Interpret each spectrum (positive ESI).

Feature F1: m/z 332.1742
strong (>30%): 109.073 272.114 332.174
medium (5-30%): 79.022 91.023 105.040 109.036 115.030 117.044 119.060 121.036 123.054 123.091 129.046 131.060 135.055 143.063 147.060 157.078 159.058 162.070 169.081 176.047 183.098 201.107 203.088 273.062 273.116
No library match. Formula: undetermined. Low-mass fragments fit 131.060 C8H7N2+, 119.060 C7H7N2+, 117.044 C7H5N2+. RT = 0.5 min

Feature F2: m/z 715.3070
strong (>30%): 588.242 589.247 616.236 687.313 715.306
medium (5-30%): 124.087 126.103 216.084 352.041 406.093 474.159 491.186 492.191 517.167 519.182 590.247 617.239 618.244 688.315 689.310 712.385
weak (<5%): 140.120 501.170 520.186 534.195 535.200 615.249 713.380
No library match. Formula: undetermined. Losses from the precursor: CO to 687.313. Low-mass fragments fit 124.087 C6H10N3+. RT = 0.7 min

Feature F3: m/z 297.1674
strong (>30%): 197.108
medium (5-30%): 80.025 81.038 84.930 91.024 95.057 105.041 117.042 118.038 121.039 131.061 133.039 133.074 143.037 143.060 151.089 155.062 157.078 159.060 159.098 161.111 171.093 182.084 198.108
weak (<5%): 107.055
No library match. Formula: undetermined. Low-mass fragments fit 143.060 C9H7N2+, 131.061 C8H7N2+. RT = 0.8 min

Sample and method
Sample origin: Moorena bouillonii
Mass spectrometer: impact HD
Latitude and longitude as deposited: 13.44 N, 144.64 E
Material: cyanobacterial biomass
Shrimp association: nonshrimp
Extract: dichloromethane-methanol (2:1)
Setting: Guam
Data set: Moorena bouillonii extracts
Keywords: Cyanobacterium, Moorena bouillonii
Repository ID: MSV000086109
